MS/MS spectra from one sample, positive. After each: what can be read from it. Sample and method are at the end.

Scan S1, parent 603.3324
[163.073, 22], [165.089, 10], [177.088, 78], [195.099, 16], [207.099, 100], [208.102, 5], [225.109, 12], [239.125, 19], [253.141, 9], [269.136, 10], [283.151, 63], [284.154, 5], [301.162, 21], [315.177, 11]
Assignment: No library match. Formula: undetermined. RT 4.3 min.

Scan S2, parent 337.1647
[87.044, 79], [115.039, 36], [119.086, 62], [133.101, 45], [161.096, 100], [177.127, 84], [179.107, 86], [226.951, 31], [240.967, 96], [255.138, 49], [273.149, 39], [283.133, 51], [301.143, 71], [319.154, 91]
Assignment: Ion C18H25O6+, likely [M+H]+ of C18H24O6; structure open. (p = 0.76). RT 4.3 min.
Assigned peaks: 87.044 C4H7O2+; 115.039 C5H7O3+; 119.086 C9H11+; 133.101 C10H13+; 161.096 C11H13O+; 177.127 C12H17O+; 179.107 C11H15O2+; 255.138 C17H19O2+; 273.149 C17H21O3+; 283.133 C18H19O3+; 301.143 C18H21O4+; 319.154 C18H23O5+
Candidates for C18H24O6 [M+H]+, with the chance of each: Dihydrotetrodecamycin, CC1OC(=O)C2=C1OC1C(O)C3(O)CCCCC3C(C)(C2=O)C1C: 0.05; CC(CCC(=O)O)C1=CCC2(C)OC3=C(CC12)C(=O)C(O)CC3O (in silico): 0.03; none of these: 0.92

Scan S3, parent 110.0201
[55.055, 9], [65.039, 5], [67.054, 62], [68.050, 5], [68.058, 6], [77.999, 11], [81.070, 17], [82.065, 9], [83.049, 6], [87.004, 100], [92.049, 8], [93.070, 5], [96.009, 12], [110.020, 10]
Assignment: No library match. Formula: undetermined. RT 4.4 min.

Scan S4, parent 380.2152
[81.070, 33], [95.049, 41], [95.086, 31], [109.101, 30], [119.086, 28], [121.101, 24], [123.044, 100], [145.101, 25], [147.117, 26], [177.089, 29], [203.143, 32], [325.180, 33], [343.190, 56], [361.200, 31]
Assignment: Ion C21H31O6+, likely [M+H]+ of C21H30O6; structure open. The selected precursor is its M+1 isotope peak. (p = 0.73). RT 4.4 min.

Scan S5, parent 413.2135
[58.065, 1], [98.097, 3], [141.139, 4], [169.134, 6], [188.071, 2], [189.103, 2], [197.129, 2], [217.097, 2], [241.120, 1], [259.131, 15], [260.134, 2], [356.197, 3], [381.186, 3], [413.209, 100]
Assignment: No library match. Formula: undetermined. Fragments with one fitting formula: 169.134 C9H17N2O+, 141.139 C8H17N2+, 98.097 C6H12N+, 58.065 C3H8N+. RT 4.4 min.

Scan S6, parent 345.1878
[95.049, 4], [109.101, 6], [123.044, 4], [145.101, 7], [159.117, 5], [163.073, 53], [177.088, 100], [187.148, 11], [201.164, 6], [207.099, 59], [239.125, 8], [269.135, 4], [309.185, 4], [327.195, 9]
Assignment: Best ion formula, uncertain: C13H25N6O5+. Another ion of the same compound would help confirm this. (p = 0.82). RT 4.4 min.
Assigned peaks: 109.101 C8H13+; 123.044 C7H7O2+; 163.073 C6H7N6+; 177.088 C7H9N6+; 239.125 C9H15N6O2+

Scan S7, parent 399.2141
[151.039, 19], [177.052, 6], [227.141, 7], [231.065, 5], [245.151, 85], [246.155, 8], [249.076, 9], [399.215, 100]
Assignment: Ion C22H32NaO5+, likely [M+Na]+ of C22H32O5; structure open. (p = 0.88). RT 4.4 min.
Assigned peaks: 151.039 C8H7O3+; 177.052 C8H10NaO3+; 227.141 C14H20NaO+; 231.065 C13H11O4+; 245.151 C14H22NaO2+; 249.076 C13H13O5+; 399.215 C22H32NaO5+ precursor

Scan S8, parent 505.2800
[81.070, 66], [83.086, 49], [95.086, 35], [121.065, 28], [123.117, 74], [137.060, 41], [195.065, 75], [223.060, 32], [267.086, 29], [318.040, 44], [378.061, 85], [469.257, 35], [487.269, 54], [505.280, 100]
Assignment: Ion formula C28H41O8+; adduct and structure open. (p = 0.93). RT 4.4 min.
Assigned peaks: 81.070 C6H9+; 83.086 C6H11+; 95.086 C7H11+; 121.065 C8H9O+; 123.117 C9H15+; 137.060 C8H9O2+; 195.065 C10H11O4+; 223.060 C11H11O5+; 267.086 C13H15O6+; 469.257 C28H37O6+; 487.269 C28H39O7+; 505.280 C28H41O8+ precursor

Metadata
Organism: Alternaria
Instrument: Q Exactive
Material: fungal culture extract
Method: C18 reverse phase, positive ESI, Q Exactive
Extract: ethyl acetate
Time: 3 weeks
Study: Chemical and Genetic Fungal Diversity
